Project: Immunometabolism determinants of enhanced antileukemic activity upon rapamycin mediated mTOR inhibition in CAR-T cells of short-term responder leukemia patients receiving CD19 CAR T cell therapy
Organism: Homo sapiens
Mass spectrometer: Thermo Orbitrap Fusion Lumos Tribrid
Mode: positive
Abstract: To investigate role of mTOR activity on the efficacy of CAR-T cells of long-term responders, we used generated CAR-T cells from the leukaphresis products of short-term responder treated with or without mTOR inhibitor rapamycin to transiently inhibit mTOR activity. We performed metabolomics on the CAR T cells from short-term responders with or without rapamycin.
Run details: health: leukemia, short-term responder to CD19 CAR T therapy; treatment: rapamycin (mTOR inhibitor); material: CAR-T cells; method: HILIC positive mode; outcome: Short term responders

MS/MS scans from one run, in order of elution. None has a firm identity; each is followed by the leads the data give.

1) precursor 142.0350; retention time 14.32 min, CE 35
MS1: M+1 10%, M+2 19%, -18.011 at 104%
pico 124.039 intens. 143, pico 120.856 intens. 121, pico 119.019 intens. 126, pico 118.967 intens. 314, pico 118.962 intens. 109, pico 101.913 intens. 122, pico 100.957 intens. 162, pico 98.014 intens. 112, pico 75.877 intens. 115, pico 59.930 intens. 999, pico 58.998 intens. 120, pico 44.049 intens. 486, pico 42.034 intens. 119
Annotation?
Unknown.

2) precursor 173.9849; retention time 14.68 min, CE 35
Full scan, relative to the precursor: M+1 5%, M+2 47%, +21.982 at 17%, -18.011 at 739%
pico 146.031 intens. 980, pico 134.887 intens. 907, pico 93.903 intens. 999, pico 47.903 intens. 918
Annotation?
Likely inorganic or metal-containing ion. Estimated probability 0.65.

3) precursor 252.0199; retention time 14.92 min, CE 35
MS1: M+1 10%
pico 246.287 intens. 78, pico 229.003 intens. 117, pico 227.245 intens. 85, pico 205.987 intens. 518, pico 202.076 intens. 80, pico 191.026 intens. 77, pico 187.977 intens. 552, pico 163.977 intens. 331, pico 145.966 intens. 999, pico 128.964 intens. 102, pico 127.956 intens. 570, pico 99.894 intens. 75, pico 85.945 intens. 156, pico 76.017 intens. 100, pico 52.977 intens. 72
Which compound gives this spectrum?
Likely inorganic or metal-containing ion. Estimated probability 0.80.

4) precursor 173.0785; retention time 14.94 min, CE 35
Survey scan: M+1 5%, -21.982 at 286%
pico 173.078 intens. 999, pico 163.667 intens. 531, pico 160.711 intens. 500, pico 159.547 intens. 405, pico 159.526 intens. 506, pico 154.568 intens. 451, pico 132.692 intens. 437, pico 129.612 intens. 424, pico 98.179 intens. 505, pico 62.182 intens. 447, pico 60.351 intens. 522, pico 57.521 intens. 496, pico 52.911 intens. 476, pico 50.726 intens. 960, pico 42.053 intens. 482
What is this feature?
The ion is C6H14NaO4+. This ion alone may not settle the call. Some main peaks are unassigned, so the spectrum may be mixed.

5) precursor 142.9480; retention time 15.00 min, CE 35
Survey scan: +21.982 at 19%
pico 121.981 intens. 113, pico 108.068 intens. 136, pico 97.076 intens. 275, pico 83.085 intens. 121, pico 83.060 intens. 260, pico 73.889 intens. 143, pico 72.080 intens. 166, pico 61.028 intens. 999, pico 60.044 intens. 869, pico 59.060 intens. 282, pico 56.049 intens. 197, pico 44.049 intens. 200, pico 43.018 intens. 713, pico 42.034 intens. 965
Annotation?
No annotation.

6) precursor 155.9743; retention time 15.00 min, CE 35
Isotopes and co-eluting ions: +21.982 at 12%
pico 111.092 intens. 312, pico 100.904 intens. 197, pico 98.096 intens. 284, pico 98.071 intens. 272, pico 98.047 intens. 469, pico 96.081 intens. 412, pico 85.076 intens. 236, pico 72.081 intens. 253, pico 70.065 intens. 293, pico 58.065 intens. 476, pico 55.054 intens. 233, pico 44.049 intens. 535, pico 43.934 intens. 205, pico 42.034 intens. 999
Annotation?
Unassigned.

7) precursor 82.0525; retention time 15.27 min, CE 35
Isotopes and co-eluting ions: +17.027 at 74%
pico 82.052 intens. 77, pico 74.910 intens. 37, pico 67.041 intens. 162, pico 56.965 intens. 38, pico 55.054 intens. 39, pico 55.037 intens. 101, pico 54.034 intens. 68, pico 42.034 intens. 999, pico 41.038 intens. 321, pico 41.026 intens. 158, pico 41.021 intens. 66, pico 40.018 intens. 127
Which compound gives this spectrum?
Small ions: 54.034 C3H4N+, 42.034 C2H4N+, 41.038 C3H5+, 40.018 C2H2N+.

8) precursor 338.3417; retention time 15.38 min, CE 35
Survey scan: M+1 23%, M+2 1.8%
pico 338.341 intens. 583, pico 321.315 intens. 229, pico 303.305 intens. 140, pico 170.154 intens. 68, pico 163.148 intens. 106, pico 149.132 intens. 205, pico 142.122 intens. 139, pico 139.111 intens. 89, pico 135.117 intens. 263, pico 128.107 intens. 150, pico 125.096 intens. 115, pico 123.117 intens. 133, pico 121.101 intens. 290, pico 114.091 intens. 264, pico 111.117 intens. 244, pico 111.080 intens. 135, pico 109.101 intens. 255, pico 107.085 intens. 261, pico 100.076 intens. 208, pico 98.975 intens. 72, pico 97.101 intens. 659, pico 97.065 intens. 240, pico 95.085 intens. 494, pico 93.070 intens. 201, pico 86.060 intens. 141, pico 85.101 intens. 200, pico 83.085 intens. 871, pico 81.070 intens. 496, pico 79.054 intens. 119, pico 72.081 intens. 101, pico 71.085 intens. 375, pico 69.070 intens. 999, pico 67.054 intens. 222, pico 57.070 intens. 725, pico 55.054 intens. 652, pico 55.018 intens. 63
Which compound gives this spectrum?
Ion C22H44NO+, likely [M+H]+ of C22H43NO; structure open. Estimated probability 0.92.
Fragment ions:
- m/z 55.018 C3H3O+
- m/z 55.054 C4H7+
- m/z 57.070 C4H9+
- m/z 67.054 C5H7+
- m/z 69.070 C5H9+
- m/z 71.085 C5H11+
- m/z 72.081 C4H10N+
- m/z 79.054 C6H7+
- m/z 81.070 C6H9+
- m/z 83.085 C6H11+
- m/z 85.101 C6H13+
- m/z 86.060 C4H8NO+
- m/z 93.070 C7H9+
- m/z 95.085 C7H11+
- m/z 97.065 C6H9O+
- m/z 97.101 C7H13+
- m/z 100.076 C5H10NO+
- m/z 107.085 C8H11+
- m/z 109.101 C8H13+
- m/z 111.080 C7H11O+
- m/z 111.117 C8H15+
- m/z 114.091 C6H12NO+
- m/z 121.101 C9H13+
- m/z 123.117 C9H15+
- m/z 125.096 C8H13O+
- m/z 128.107 C7H14NO+
- m/z 135.117 C10H15+
- m/z 139.111 C9H15O+
- m/z 142.122 C8H16NO+
- m/z 149.132 C11H17+
- m/z 163.148 C12H19+
- m/z 170.154 C10H20NO+
- m/z 303.305 C22H39+
- m/z 321.315 C22H41O+
- m/z 338.341 C22H44NO+ precursor

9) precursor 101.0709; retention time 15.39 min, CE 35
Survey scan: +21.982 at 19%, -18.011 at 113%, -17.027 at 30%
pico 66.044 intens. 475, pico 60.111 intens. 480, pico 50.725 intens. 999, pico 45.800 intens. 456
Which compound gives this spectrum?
The ion is C4H9N2O+. This ion alone may not settle the call. Some main peaks are unassigned, so the spectrum may be mixed.

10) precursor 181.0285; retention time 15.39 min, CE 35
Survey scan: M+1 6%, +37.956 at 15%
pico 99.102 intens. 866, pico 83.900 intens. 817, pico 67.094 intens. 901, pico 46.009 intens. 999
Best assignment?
Likely inorganic or metal-containing ion. This scan alone may not settle the call. Estimated probability 0.78.

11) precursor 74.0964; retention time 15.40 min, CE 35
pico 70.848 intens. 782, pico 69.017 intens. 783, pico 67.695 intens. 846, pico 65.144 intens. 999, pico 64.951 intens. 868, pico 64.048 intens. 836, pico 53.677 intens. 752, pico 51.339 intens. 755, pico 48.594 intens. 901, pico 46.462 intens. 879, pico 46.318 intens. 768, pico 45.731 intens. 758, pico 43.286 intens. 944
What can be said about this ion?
The ion is C4H12N+. May be an in-source fragment. Some main peaks are unassigned, so the spectrum may be mixed.
